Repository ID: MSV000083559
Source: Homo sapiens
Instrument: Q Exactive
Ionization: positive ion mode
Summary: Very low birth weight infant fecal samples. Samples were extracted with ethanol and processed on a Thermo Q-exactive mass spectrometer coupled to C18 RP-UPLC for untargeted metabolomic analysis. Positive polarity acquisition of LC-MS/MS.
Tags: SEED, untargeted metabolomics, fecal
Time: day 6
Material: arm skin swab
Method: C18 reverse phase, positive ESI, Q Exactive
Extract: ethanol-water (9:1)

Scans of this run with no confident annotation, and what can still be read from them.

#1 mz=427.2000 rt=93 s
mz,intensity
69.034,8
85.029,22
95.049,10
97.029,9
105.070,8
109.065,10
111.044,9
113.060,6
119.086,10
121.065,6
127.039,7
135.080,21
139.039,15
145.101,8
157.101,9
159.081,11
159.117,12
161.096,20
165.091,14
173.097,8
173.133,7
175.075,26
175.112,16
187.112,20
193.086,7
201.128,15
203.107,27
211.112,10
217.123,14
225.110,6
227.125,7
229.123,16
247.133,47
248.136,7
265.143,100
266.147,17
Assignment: Small ions: 173.133 C13H17+, 159.117 C12H15+, 157.101 C12H13+, 145.101 C11H13+, 127.039 C6H7O3+, 119.086 C9H11+, 105.070 C8H9+, 97.029 C5H5O2+, 85.029 C4H5O2+, 69.034 C4H5O+. Formula candidates: C20H32N2O6P+ (score 0.08, explains 100%).

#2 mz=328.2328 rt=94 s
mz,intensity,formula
89.060,96,C4H9O2+
90.063,4,
133.086,73,C6H13O3+
134.089,5,
177.112,26,C8H17O4+
195.122,5,C8H19O5+
283.175,100,C12H27O7+ (C2H7N lost)
284.178,16,
328.233,6,C14H34NO7+ precursor
Assignment: Tentatively CCOCCOCCOCCOCCOCCOCCO (C14H30O7, [M+NH4]+). Likely class: Organooxygen compounds. Estimated probability 0.62.
Candidates for C14H30O7 [M+NH4]+, with the chance of each: CCOCCOCCOCCOCCOCCOCCO (0.62) | not listed (0.38)

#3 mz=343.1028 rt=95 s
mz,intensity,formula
69.034,4,C4H5O+
81.034,5,C5H5O+
85.029,7,C4H5O2+
87.044,10,C4H7O2+
89.060,10,C4H9O2+
103.039,4,C4H7O3+
105.034,19,C7H5O+
117.091,7,C6H13O2+
133.086,6,C6H13O3+
140.047,6,
144.102,5,
147.044,12,C9H7O2+
155.070,6,C8H11O3+
163.075,26,C10H11O2+
165.055,10,C9H9O3+
181.050,100,C9H9O4+
182.053,9,
325.092,6,C15H17O8+ (H2O lost)
Assignment: [M+H-H2O]+ of C15H20O10; a weak lead is COc1cc(C(=O)OCC2OC(O)C(O)C(O)C2O)cc(OC)c1O or something close to it. Likely class: Tannins. Estimated probability 0.54.
Candidates, with the chance of each: COc1cc(C(=O)OCC2OC(O)C(O)C(O)C2O)cc(OC)c1O as [M+H-H2O]+ (0.54) | Benzoic acid + 1O, 2MeO, O-Hex, COc1cc(C(=O)OC2OC(CO)C(O)C(O)C2O)cc(OC)c1O as [M+H-H2O]+ (0.09) | COc1cc2cc(OC)c1OC1OC(COC2=O)C(O)C(O)C1O as [M+H]+ (0.03) | not listed (0.34)

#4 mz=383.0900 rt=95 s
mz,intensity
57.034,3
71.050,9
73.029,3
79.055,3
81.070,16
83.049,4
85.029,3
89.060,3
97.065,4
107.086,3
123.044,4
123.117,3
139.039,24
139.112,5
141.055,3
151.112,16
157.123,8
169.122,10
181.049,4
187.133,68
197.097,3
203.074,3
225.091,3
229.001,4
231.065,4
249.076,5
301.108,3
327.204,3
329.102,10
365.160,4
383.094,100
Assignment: Small ions: 81.070 C6H9+, 71.050 C4H7O+.

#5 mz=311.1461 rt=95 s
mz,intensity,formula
73.029,1,C3H5O2+
85.029,2,C4H5O2+
89.060,2,C4H9O2+
99.044,1,C5H7O2+
123.044,1,C7H7O2+
123.080,1,C8H11O+
125.060,1,C7H9O2+
139.039,7,C7H7O3+
145.049,2,C6H9O4+
149.059,2,C9H9O2+
167.070,1,C9H11O3+
173.021,16,
174.025,1,
267.119,1,C12H20NaO5+ (C2H4O lost)
281.135,1,C13H22NaO5+ (CH2O lost)
293.136,7,C14H22NaO5+ (H2O lost)
294.137,2,
311.145,100,C14H24NaO6+ precursor
Assignment: Best ion formula, uncertain: C14H24NaO6+. A better scan would help confirm this. Estimated probability 0.78.

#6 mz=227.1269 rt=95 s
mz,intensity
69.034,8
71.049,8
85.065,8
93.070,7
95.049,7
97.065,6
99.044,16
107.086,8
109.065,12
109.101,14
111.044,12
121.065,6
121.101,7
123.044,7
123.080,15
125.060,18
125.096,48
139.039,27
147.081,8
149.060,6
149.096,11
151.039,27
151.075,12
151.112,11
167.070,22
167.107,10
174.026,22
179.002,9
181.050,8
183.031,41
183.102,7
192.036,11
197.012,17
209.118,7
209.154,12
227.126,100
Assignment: Mass differences fit C2H4O2 to 167.107. Small ions: 121.101 C9H13+, 109.101 C8H13+, 107.086 C8H11+, 93.070 C7H9+, 71.049 C4H7O+, 69.034 C4H5O+.

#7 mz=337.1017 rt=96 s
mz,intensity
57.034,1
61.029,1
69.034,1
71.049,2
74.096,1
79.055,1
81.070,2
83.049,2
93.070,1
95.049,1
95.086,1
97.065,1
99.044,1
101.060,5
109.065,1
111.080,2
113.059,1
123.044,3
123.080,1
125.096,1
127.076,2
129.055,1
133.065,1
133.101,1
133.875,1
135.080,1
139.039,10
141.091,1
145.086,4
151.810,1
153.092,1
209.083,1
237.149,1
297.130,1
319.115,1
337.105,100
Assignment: Small ions: 141.091 C8H13O2+, 133.101 C10H13+, 127.076 C7H11O2+, 95.086 C7H11+, 93.070 C7H9+, 81.070 C6H9+, 79.055 C6H7+, 74.096 C4H12N+, 71.049 C4H7O+, 69.034 C4H5O+, 61.029 C2H5O2+, 57.034 C3H5O+. Formula candidates: C15H17N2O7+ (score 0.09, explains 88%).

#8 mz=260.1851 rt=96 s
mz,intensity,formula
81.070,46,C6H9+
85.065,28,C5H9O+
95.049,77,C6H7O+
95.085,41,C7H11+
97.065,45,C6H9O+
99.044,92,C5H7O2+
101.060,40,C5H9O2+
107.086,44,C8H11+
109.065,39,C7H9O+
111.080,34,C7H11O+
119.086,31,C9H11+
123.080,89,C8H11O+
125.060,28,C7H9O2+
125.096,52,C8H13O+
127.075,51,C7H11O2+
129.055,35,C6H9O3+
137.096,36,C9H13O+
139.039,34,C7H7O3+
139.075,76,C8H11O2+
141.091,29,C8H13O2+
143.107,100,C8H15O2+
147.080,33,C10H11O+
149.096,32,C10H13O+
151.076,33,
165.092,71,C10H13O2+ (C3H13NO2 lost)
167.070,57,
179.107,35,C11H15O2+ (C2H11NO2 lost)
181.086,30,
197.048,28,
205.123,34,
207.102,89,
223.134,29,
225.112,76,
241.039,32,
243.121,40,
260.185,68,C13H26NO4+ precursor
Assignment: Composition C13H26NO4+; not identified further. A better scan would help confirm this. Estimated probability 0.97.

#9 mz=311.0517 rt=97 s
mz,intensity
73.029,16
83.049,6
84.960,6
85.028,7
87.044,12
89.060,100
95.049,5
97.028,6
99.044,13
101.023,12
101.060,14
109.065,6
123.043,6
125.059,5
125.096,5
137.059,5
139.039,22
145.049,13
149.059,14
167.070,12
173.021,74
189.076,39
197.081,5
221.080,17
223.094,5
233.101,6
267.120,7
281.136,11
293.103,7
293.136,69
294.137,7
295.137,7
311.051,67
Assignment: Composition C15H12NaO6+; not identified further. Another ion of the same compound would help confirm this.

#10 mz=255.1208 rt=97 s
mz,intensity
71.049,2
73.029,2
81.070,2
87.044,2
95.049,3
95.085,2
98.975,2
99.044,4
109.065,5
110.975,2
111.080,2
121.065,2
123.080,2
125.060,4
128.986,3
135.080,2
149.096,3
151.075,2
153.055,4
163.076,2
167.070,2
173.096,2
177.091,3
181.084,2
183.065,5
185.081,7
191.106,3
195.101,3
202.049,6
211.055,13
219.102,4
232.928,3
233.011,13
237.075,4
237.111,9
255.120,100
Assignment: Mass differences fit H2O to 237.111, C2H4O2 to 195.101. Small ions: 95.085 C7H11+, 87.044 C4H7O2+, 81.070 C6H9+, 73.029 C3H5O2+, 71.049 C4H7O+.

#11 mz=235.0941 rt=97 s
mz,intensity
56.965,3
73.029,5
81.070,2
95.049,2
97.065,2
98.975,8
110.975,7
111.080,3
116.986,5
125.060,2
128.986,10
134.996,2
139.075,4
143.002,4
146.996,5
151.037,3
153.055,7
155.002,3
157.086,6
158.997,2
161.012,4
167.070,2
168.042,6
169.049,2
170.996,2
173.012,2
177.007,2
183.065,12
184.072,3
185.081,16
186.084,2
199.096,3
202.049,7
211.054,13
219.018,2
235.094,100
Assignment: Best ion formula, uncertain: C11H16NaO4+.

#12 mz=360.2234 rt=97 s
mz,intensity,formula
73.029,8,C3H5O2+
73.065,4,C4H9O+
87.044,100,C4H7O2+
88.047,6,
89.060,9,C4H9O2+
113.060,7,C6H9O2+
125.060,10,C7H9O2+
131.070,26,C6H11O3+
151.039,9,C8H7O3+
163.075,9,C10H11O2+
175.097,6,C8H15O4+
179.070,7,C10H11O3+
181.049,54,C9H9O4+
197.081,24,C10H13O4+
219.123,10,
Assignment: Best ion formula, uncertain: C14H34NO9+. Estimated probability 0.58.

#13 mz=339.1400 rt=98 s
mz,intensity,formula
69.034,1,C4H5O+
83.049,1,C5H7O+
85.028,1,C4H5O2+
87.044,1,C4H7O2+
89.060,2,C4H9O2+
95.050,1,C6H7O+
97.028,1,C5H5O2+
98.975,1,
101.060,2,C5H9O2+
107.085,1,C8H11+
123.043,2,
125.060,1,C7H9O2+
137.060,1,C8H9O2+
139.039,10,C7H7O3+
140.043,1,
153.055,4,C8H9O3+
153.091,1,C9H13O2+
158.996,1,
165.091,1,C10H13O2+
167.071,1,C9H11O3+
185.081,9,C9H13O4+
186.085,1,
189.076,1,C8H13O5+
199.028,1,
217.038,5,
239.064,1,
239.089,11,C10H16NaO5+
240.092,1,
257.033,1,
259.065,2,
268.069,2,
281.099,1,C12H18NaO6+ (C3H6O lost)
287.045,2,
321.130,8,C15H22NaO6+ (H2O lost)
322.134,1,
339.142,100,C15H24NaO7+ precursor
Assignment: Ion C15H24NaO7+, likely [M+Na]+ of C15H24O7; structure open. Estimated probability 0.83.

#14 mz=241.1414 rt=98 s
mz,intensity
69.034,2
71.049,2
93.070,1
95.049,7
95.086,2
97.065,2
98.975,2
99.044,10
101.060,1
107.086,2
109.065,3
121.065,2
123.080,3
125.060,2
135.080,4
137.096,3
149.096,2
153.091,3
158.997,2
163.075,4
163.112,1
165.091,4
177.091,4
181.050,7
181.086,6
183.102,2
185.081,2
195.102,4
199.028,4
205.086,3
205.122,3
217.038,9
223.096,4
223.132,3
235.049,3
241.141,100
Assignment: Best ion formula, uncertain: C11H22NaO4+. Another ion of the same compound would help confirm this.

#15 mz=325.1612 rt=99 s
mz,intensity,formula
87.044,1,C4H7O2+
99.044,1,C5H7O2+
153.054,1,C8H9O3+
181.049,3,
185.081,1,C9H13O4+
289.141,1,
307.116,1,
307.151,9,C15H24NaO5+ (H2O lost)
308.154,2,
325.161,100,C15H26NaO6+ precursor
Assignment: Ion C15H26NaO6+, likely [M+Na]+ of C15H26O6; structure open. Estimated probability 0.84.

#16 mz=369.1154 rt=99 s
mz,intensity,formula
71.050,1,C4H7O+
85.028,1,C4H5O2+
113.060,1,C6H9O2+
127.075,2,C7H11O2+
131.070,1,C6H11O3+
145.086,15,C7H13O3+
153.055,1,C8H9O3+
185.081,2,C9H13O4+
191.091,1,C8H15O5+
207.063,1,C9H12NaO4+
351.140,1,
351.178,1,
369.115,100,C15H22NaO9+ precursor
Assignment: Ion C15H22NaO9+, likely [M+Na]+ of C15H22O9; structure open. A better scan would help confirm this. Estimated probability 0.72.
